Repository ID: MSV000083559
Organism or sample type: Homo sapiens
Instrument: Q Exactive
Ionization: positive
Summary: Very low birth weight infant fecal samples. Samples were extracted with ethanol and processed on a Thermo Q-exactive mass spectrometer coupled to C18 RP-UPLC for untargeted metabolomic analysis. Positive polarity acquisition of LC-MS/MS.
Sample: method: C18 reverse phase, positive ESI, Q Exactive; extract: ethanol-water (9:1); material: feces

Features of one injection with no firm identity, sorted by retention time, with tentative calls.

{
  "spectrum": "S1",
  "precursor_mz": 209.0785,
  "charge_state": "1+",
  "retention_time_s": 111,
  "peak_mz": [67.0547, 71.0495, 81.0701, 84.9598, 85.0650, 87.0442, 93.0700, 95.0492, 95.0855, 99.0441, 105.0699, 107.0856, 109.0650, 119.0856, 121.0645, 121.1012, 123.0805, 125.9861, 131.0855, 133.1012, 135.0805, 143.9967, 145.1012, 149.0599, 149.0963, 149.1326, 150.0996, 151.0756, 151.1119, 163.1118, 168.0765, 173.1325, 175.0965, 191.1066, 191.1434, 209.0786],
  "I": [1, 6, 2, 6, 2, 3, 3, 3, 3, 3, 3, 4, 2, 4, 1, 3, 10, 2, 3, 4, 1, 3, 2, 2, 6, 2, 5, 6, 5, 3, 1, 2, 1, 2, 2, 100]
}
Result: Small ions: 107.0856 C8H11+, 95.0855 C7H11+, 93.0700 C7H9+, 87.0442 C4H7O2+, 81.0701 C6H9+, 67.0547 C5H7+. No confident formula. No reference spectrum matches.

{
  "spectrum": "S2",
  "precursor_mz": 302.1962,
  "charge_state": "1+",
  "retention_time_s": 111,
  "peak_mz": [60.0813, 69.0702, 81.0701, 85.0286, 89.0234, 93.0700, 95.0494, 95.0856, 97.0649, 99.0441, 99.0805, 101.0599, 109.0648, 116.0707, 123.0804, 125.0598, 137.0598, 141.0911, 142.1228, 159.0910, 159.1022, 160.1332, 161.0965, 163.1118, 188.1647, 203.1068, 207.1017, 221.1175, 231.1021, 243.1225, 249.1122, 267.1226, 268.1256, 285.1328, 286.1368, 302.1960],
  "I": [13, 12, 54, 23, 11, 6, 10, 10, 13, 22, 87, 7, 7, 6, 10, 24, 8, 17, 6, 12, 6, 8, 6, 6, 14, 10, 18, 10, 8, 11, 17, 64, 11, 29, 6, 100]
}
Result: Likely formula C15H27NO5 ([M+H]+, ion C15H28NO5+). (p = 0.78).
Peak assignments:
- 60.0813: C3H10N+
- 69.0702: C5H9+
- 81.0701: C6H9+
- 85.0286: C4H5O2+
- 89.0234: C3H5O3+
- 93.0700: C7H9+
- 95.0494: C6H7O+
- 95.0856: C7H11+
- 97.0649: C6H9O+
- 99.0441: C5H7O2+
- 99.0805: C6H11O+
- 101.0599: C5H9O2+
- 109.0648: C7H9O+
- 116.0707: C5H10NO2+
- 123.0804: C8H11O+
- 125.0598: C7H9O2+
- 137.0598: C8H9O2+
- 141.0911: C8H13O2+
- 142.1228: C8H16NO+
- 159.1022: C8H15O3+
- 160.1332: C8H18NO2+
- 161.0965: C11H13O+
- 163.1118: C11H15O+
- 188.1647: C10H22NO2+
- 203.1068: C13H15O2+ (loss of C2H13NO3)
- 207.1017: C12H15O3+ (loss of C3H13NO2)
- 221.1175: C13H17O3+ (loss of C2H11NO2)
- 243.1225: C12H19O5+ (loss of C3H9N)
- 302.1960: precursor

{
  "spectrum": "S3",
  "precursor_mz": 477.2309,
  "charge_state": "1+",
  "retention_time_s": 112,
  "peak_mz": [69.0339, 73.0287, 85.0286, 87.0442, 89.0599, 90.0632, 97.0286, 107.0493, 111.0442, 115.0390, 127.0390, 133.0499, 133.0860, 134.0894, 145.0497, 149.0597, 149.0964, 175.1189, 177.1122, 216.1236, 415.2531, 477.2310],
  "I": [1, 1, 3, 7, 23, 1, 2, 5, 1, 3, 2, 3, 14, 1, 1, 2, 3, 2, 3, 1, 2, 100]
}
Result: Small ions: 115.0390 C5H7O3+, 89.0599 C4H9O2+, 87.0442 C4H7O2+, 85.0286 C4H5O2+, 73.0287 C3H5O2+. Possible markers: 89.0599 (polyethylene glycol unit). No confident formula. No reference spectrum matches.

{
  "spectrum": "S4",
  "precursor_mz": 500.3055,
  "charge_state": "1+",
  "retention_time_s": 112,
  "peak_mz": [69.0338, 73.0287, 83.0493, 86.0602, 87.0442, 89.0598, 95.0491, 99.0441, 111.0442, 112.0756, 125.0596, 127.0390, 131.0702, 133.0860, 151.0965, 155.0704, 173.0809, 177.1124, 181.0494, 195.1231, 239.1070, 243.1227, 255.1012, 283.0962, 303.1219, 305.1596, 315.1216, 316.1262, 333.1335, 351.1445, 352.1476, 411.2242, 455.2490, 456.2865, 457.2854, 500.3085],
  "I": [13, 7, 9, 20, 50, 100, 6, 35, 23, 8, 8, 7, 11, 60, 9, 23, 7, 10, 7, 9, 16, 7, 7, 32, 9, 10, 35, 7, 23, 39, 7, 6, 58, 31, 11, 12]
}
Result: Tentative composition C22H46NO11+. Another ion of the same compound would help confirm this. (p = 0.56).
Peak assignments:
- 69.0338: C4H5O+
- 73.0287: C3H5O2+
- 83.0493: C5H7O+
- 86.0602: C4H8NO+
- 87.0442: C4H7O2+
- 89.0598: C4H9O2+
- 95.0491: C6H7O+
- 99.0441: C5H7O2+
- 111.0442: C6H7O2+
- 112.0756: C6H10NO+
- 125.0596: C7H9O2+
- 127.0390: C6H7O3+
- 131.0702: C6H11O3+
- 133.0860: C6H13O3+
- 151.0965: C6H15O4+
- 155.0704: C8H11O3+
- 173.0809: C8H13O4+
- 177.1124: C8H17O4+
- 181.0494: C9H9O4+
- 195.1231: C8H19O5+
- 239.1070: C16H15O2+
- 243.1227: C12H19O5+
- 255.1012: C16H15O3+
- 411.2242: C18H35O10+ (loss of C4H11NO)
- 455.2490: C20H39O11+ (loss of C2H7N)
- 500.3085: precursor

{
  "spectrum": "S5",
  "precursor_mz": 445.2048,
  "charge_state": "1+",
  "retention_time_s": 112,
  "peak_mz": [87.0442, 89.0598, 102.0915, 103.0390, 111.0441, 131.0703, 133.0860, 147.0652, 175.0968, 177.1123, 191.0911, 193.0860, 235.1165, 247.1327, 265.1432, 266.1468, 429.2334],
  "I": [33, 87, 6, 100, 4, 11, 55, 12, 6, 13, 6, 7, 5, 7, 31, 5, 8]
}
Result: [M+H]+ of C21H32O10; a weak lead is dihydrophaseic acid 4-O-glucoside, CC(C=CC1(O)C2(C)COC1(C)CC(OC1OC(CO)C(O)C(O)C1O)C2)=CC(=O)O or something close to it. (p = 0.57).
Peak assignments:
- 87.0442: C4H7O2+
- 89.0598: C4H9O2+
- 103.0390: C4H7O3+
- 111.0441: C6H7O2+
- 131.0703: C6H11O3+
- 133.0860: C6H13O3+
- 147.0652: C6H11O4+
- 175.0968: C8H15O4+
- 177.1123: C8H17O4+
- 191.0911: C8H15O5+
- 193.0860: C11H13O3+
- 235.1165: C10H19O6+
- 247.1327: C15H19O3+
- 265.1432: C15H21O4+
Possible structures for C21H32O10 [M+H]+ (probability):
- dihydrophaseic acid 4-O-glucoside, CC(C=CC1(O)C2(C)COC1(C)CC(OC1OC(CO)C(O)C(O)C1O)C2)=CC(=O)O (27%)
- something else (73%)

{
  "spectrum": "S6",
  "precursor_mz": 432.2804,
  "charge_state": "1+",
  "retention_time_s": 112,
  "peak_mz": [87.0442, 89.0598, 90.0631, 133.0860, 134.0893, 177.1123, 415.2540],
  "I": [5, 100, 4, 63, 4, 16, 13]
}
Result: [M+NH4]+ of C18H38O10, probably Nonaethylene glycol, OCCOCCOCCOCCOCCOCCOCCOCCOCCO. Likely class: Organooxygen compounds. (p = 0.88).
Peak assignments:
- 87.0442: C4H7O2+
- 89.0598: C4H9O2+ from *CCOCCO
- 133.0860: C6H13O3+ from *CCOCCOCCO
- 177.1123: C8H17O4+ from *CCOCCOCCOCCO
- 415.2540: C18H39O10+ (loss of NH3)
Possible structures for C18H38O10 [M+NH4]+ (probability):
- Nonaethylene glycol, OCCOCCOCCOCCOCCOCCOCCOCCOCCO (88%)
- something else (12%)

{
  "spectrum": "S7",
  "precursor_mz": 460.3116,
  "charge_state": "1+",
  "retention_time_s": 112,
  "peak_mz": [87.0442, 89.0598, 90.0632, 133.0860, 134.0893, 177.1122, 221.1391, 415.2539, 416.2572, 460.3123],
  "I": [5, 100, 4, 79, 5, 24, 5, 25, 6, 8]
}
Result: [M+NH4]+ of C20H42O10; best candidate, uncertain: PEG-10EO, CCOCCOCCOCCOCCOCCOCCOCCOCCOCCO. Likely class: Organooxygen compounds. (p = 0.55).
Peak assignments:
- 87.0442: C4H7O2+
- 89.0598: C4H9O2+
- 133.0860: C6H13O3+
- 177.1122: C8H17O4+
- 221.1391: C10H21O5+
- 415.2539: C18H39O10+ (loss of C2H7N)
- 460.3123: precursor
Possible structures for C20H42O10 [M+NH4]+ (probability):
- PEG-10EO, CCOCCOCCOCCOCCOCCOCCOCCOCCOCCO (55%)
- something else (45%)

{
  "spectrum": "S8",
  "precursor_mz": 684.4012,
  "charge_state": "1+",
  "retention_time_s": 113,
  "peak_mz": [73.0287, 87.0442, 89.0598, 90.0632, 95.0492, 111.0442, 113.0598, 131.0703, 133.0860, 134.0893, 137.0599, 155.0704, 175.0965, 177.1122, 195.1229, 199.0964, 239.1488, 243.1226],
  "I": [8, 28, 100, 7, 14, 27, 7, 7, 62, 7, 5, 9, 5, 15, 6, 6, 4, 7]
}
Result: Small ions: 89.0598 C4H9O2+, 87.0442 C4H7O2+, 73.0287 C3H5O2+. Possible markers: 89.0598 (polyethylene glycol unit). No confident formula. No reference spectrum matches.
